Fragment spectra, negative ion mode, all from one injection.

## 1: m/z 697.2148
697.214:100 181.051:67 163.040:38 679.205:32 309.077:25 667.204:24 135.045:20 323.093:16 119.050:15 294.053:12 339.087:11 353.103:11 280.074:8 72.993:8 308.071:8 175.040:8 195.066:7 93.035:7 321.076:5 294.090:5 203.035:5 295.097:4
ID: Losses from the precursor: H2O to 679.205, CH2O to 667.204. Fragment formulas: 679.205 C35H35O14-, 181.051 C9H9O4-, 163.040 C9H7O3-. Ion formula probably C35H37O15-. CE 27.5.

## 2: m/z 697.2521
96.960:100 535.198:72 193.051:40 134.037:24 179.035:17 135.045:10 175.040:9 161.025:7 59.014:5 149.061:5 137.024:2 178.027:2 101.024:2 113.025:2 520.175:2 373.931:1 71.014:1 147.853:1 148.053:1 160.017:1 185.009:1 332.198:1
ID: Losses from the precursor: C6H10O5 to 535.198. Ion C36H41O14-, likely [M-H]- of C36H42O14; structure open. Class: Lignan glycosides. CE 27.5.

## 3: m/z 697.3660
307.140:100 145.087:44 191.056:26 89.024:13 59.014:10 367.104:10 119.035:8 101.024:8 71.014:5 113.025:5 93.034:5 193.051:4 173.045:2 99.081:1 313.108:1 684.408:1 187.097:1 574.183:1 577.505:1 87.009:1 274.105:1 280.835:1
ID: Candidate ion formulas, none certain: C32H57O16-, score 0.89. If C32H57O16-: assigned ions: 307.140 C13H23O8-, 145.087 C7H13O3-. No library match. CE 27.5.

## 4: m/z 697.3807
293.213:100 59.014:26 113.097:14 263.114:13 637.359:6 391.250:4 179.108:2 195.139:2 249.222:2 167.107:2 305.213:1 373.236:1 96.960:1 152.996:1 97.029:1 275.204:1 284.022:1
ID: Fragments with one fitting formula: 113.097 C7H13O-, 59.014 C2H3O2-. No confident formula. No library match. CE 27.5.

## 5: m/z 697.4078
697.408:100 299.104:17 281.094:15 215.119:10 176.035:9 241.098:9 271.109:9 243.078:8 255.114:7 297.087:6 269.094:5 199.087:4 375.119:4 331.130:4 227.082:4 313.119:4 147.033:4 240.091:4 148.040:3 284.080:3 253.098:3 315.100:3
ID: Candidate ion formulas, none certain: C39H57N2O9-, score 0.10. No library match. CE 27.5.

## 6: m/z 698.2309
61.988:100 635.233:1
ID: Ion formula probably C38H38Cl2N5O4-. CE 27.5.

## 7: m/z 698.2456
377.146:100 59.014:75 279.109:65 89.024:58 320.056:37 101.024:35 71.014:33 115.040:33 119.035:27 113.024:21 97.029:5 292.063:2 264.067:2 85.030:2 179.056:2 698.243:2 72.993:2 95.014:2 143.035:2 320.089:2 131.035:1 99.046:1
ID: Candidate ion formulas, none certain: C35H40NO14-, score 0.61. Top candidate: [M-H]- of C35H41NO14. If C35H40NO14-: main product ions: 377.146 C16H25O10-, 279.109 C11H19O8-, 59.014 C2H3O2-. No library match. CE 27.5.

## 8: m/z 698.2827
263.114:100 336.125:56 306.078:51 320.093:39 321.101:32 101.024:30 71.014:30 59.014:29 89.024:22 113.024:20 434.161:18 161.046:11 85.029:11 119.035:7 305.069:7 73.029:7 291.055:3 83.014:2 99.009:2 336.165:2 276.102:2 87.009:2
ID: Fragments with one fitting formula: 113.024 C5H5O3-, 101.024 C4H5O3-, 89.024 C3H5O3-, 71.014 C3H3O2-, 59.014 C2H3O2-. Possible markers: 113.024 (hexuronic acid or hexose fragment), 89.024 (lactate). Candidate ion formulas, none certain: C36H44NO13-, score 0.66. Top candidate: [M-H]- of C36H45NO13. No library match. CE 27.5.

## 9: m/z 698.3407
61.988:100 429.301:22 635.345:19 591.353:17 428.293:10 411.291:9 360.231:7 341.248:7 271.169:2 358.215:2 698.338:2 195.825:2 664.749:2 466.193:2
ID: Candidate ion formulas, none certain: C34H52NO14-, score 0.24. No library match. CE 27.5.

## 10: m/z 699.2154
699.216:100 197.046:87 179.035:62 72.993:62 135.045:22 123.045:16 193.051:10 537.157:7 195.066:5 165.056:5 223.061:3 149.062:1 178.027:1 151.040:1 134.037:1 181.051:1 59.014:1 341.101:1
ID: Ion C31H39O18-, likely [M-H]- of C31H40O18; structure open. CE 27.5.

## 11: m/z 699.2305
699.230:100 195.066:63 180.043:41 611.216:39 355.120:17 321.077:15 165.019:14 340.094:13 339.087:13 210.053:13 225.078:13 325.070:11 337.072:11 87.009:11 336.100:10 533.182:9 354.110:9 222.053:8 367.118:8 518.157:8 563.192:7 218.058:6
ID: Ion formula probably C35H39O15-. CE 27.5.
Chance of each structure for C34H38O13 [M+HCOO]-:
  Silvestrol, COC(=O)C1C(O)C2(O)c3c(OC)cc(OC4OC(C(O)CO)COC4OC)cc3OC2(c2ccc(OC)cc2)C1c1ccccc1, p=0.24
  none of these, p=0.76

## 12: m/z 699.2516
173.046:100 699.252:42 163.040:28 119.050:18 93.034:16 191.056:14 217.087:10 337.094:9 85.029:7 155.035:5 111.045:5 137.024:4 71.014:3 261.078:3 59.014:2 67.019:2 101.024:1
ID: Assigned ions: 173.046 C7H9O5-, 163.040 C9H7O3-, 119.050 C8H7O-. Ion formula probably C32H43O17-. CE 27.5.

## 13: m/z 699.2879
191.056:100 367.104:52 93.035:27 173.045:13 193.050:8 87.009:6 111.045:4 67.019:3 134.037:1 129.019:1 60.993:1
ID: Fragments with one fitting formula: 93.035 C6H5O-, 87.009 C3H3O3-. Possible markers: 93.035 (phenolate). Candidate ion formulas, none certain: C33H47O16-, score 0.90. Top candidate: [M-H]- of C33H48O16. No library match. CE 27.5.

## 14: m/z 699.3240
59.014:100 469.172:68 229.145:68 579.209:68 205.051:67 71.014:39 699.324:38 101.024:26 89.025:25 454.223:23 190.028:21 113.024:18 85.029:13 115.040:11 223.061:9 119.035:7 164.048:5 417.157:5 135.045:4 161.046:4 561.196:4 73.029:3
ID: Peaks explained: 469.172 C22H29O11-, 229.145 C12H21O4-, 205.051 C11H9O4-, 101.024 C4H5O3-, 71.014 C3H3O2-, 59.014 C2H3O2-. Ion formula probably C34H51O15-. CE 27.5.

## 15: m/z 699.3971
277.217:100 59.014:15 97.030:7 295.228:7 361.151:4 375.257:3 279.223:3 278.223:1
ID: Fragments with one fitting formula: 97.030 C5H5O2-, 59.014 C2H3O2-. Candidate ion formulas, none certain: C37H55N4O9-, score 0.12. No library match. CE 27.5.

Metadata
Organism listed for the study: Coptis chinensis
Instrument: Q Exactive
Project: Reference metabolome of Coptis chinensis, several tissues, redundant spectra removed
